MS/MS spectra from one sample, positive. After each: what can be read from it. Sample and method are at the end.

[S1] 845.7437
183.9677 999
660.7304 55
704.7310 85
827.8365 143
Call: Best ion formula, uncertain: C49H102N2O6P+. Elutes at 4050 s.

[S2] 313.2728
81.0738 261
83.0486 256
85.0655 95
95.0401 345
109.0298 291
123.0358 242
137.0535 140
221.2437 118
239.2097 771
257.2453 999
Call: Best ion formula, uncertain: C19H37O3+. Elutes at 4096 s.

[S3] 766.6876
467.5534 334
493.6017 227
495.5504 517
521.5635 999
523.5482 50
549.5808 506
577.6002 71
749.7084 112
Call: Composition C47H92NO6+; not identified further. This scan alone may not settle the call. Elutes at 4118 s.

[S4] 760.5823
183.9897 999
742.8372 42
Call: Composition C42H83NO8P+; not identified further. This scan alone may not settle the call. Some main peaks are unassigned, so the spectrum may be mixed. Elutes at 4116 s.

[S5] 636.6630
268.3000 999 C18H38N+
286.3105 178 C18H40NO+
368.3890 310 C24H50NO+
618.6545 566 C42H84NO+ (H2O lost)
Call: Tentatively N-[(2S,3R)-3-hydroxyoctadecan-2-yl]tetracosanamide, CCCCCCCCCCCCCCCCCCCCCCCC(=O)NC(C)C(O)CCCCCCCCCCCCCCC or a related isomer (C42H85NO2, [M+H]+). Elutes at 4021 s.
Candidates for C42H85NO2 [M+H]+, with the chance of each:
  N-[(2S,3R)-3-hydroxyoctadecan-2-yl]tetracosanamide, CCCCCCCCCCCCCCCCCCCCCCCC(=O)NC(C)C(O)CCCCCCCCCCCCCCC (0.53)
  N-(1-hydroxyoctadecan-2-yl)tetracosanamide, CCCCCCCCCCCCCCCCCCCCCCCC(=O)NC(CO)CCCCCCCCCCCCCCCC (0.05)
  not listed (0.42)

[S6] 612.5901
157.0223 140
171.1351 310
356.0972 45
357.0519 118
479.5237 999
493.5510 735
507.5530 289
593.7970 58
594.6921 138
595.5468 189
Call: Best ion formula, uncertain: C38H78NO4+. Elutes at 4113 s.

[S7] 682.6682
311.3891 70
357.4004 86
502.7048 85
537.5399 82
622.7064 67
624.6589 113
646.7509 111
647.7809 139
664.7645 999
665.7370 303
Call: Reads as inorganic or metal-containing ion. Elutes at 4092 s.

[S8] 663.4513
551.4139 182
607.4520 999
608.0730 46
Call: Composition C42H64O4P+; not identified further. This scan alone may not settle the call. Some main peaks are unassigned, so the spectrum may be mixed. Elutes at 4106 s.

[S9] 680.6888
294.3159 245 C20H40N+
296.3316 88 C20H42N+
312.3264 471 C20H42NO+
313.3299 57
330.3372 76 C20H44NO2+
368.3893 245 C24H50NO+
644.6714 72 C44H86NO+ (2 H2O lost)
662.6815 999 C44H88NO2+ (H2O lost)
663.6850 301
Call: Likely the lipid Cer 44:0;O2 (C44H89NO3, [M+H]+). Elutes at 4050 s.

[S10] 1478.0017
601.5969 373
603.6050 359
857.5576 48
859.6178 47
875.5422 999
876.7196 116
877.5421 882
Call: Best ion formula, uncertain: C81H148NaO17P2+. This ion alone may not settle the call. Some main peaks are unassigned, so the spectrum may be mixed. Elutes at 4028 s.

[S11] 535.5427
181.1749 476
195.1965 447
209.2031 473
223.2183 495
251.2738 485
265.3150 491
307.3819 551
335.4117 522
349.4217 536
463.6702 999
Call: Reads as inorganic or metal-containing ion. This scan alone may not settle the call. Elutes at 4052 s.

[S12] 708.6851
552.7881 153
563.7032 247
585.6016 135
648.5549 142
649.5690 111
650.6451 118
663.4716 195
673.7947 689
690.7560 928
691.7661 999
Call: Best ion formula, uncertain: C45H90NO4+. This scan alone may not settle the call. Some main peaks are unassigned, so the spectrum may be mixed. Elutes at 4105 s.

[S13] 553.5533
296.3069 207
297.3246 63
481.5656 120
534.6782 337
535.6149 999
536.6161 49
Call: Reads as inorganic or metal-containing ion. Elutes at 4052 s.

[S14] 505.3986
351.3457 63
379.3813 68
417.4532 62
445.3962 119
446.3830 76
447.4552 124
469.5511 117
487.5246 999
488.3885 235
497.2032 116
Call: Best ion formula, uncertain: C30H53N2O4+. This scan alone may not settle the call. Elutes at 4112 s.

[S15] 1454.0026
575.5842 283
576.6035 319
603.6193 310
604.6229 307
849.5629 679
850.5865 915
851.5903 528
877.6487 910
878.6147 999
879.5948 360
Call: Best ion formula, uncertain: C81H147O17P2+. This ion alone may not settle the call. Some main peaks are unassigned, so the spectrum may be mixed. Elutes at 4030 s.

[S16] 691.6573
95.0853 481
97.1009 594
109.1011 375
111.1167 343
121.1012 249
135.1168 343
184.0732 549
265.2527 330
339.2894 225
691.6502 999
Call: Small ions: 135.1168 C10H15+, 121.1012 C9H13+, 111.1167 C8H15+, 109.1011 C8H13+, 97.1009 C7H13+, 95.0853 C7H11+. No confident formula. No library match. Elutes at 4102 s.

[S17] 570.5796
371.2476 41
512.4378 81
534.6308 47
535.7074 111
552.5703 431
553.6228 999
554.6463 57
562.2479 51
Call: Best ion formula, uncertain: C36H76NO3+. This scan alone may not settle the call. Elutes at 4054 s.

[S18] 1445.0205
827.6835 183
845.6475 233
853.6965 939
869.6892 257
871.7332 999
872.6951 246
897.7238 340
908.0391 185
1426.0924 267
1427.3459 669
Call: Best ion formula, uncertain: C77H149NNaO17P2+. This ion alone may not settle the call. Some main peaks are unassigned, so the spectrum may be mixed. Elutes at 4043 s.

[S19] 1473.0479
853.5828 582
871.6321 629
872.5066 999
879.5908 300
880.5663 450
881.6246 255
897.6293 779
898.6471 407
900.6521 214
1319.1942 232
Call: Best ion formula, uncertain: C81H152NO17P2+. Some main peaks are unassigned, so the spectrum may be mixed. Elutes at 4027 s.

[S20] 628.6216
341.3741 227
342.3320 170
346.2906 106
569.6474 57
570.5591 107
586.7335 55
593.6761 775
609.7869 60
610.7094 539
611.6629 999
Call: Best ion formula, uncertain: C39H82NO4+. This scan alone may not settle the call. Elutes at 4037 s.

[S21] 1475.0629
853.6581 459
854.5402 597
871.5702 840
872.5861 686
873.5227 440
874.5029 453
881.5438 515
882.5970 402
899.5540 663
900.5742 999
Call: Best ion formula, uncertain: C81H154NO17P2+. Some main peaks are unassigned, so the spectrum may be mixed. Elutes at 4062 s.

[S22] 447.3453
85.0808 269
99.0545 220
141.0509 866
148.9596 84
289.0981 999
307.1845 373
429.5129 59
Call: Best ion formula, uncertain: C28H47O4+. This scan alone may not settle the call. Some main peaks are unassigned, so the spectrum may be mixed. Elutes at 4033 s.

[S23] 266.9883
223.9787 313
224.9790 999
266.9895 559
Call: Reads as inorganic or metal-containing ion. Elutes at 4085 s.

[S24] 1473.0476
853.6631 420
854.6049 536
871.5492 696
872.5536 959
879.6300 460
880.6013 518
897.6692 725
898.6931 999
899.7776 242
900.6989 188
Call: Best ion formula, uncertain: C81H152NO17P2+. Some main peaks are unassigned, so the spectrum may be mixed. Elutes at 4093 s.

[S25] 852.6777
146.9819 476 C2H5NaO4P+
184.0733 566
647.6329 495
669.6160 260
793.6069 999 C45H87NaO7P+ (C3H9N lost)
852.6835 167 C48H96NNaO7P+ (precursor)
Call: Likely formula C48H96NO7P ([M+Na]+, ion C48H96NNaO7P+). Class: Glycerophospholipids. Elutes at 4088 s.

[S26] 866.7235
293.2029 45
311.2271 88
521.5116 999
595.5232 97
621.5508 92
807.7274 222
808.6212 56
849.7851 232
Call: Best ion formula, uncertain: C55H96NO6+. This scan alone may not settle the call. Elutes at 4109 s.

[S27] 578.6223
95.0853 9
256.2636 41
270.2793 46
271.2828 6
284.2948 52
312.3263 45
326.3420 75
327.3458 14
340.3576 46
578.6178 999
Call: Candidate ion formulas, none certain: C39H80NO+ (score 0.87, explains 90%). The first would be C39H79NO as [M+H]+. Assuming C39H80NO+: fragments: 340.3576 C22H46NO+, 326.3420 C21H44NO+, 312.3263 C20H42NO+, 284.2948 C18H38NO+, 270.2793 C17H36NO+, 256.2636 C16H34NO+, 95.0853 C7H11+. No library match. Elutes at 4063 s.

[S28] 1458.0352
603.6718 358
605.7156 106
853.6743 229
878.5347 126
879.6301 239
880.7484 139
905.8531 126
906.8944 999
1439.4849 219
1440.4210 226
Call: Best ion formula, uncertain: C81H151O17P2+. This ion alone may not settle the call. Some main peaks are unassigned, so the spectrum may be mixed. Elutes at 4064 s.

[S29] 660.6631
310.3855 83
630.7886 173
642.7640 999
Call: Best ion formula, uncertain: C44H86NO2+. This scan alone may not settle the call. Elutes at 4023 s.

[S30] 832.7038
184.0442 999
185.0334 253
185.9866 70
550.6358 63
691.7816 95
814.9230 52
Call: Best ion formula, uncertain: C48H97NO7P+. The selected precursor is its M+2 isotope peak. Elutes at 4066 s.

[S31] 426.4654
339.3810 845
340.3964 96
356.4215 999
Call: Composition C28H60NO+; not identified further. This scan alone may not settle the call. Some main peaks are unassigned, so the spectrum may be mixed. Elutes at 4100 s.

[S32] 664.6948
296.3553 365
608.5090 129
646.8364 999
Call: Composition C44H90NO2+; not identified further. This scan alone may not settle the call. Some main peaks are unassigned, so the spectrum may be mixed. Elutes at 4098 s.

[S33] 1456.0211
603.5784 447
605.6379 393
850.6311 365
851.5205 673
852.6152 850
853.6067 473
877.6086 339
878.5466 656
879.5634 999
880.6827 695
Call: Best ion formula, uncertain: C81H149O17P2+. This ion alone may not settle the call. Some main peaks are unassigned, so the spectrum may be mixed. Elutes at 4028 s.

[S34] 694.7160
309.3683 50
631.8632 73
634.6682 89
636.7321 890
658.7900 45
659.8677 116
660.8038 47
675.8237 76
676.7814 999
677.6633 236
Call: Reads as inorganic or metal-containing ion. Elutes at 4022 s.

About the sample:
Organism: Homo sapiens
Mass spectrometer: LTQ Orbitrap Velos
Run details: treatment: mock infection; time: 24 hours; method: lipidomics, positive mode; material: Calu-3 2B4 cells
Project: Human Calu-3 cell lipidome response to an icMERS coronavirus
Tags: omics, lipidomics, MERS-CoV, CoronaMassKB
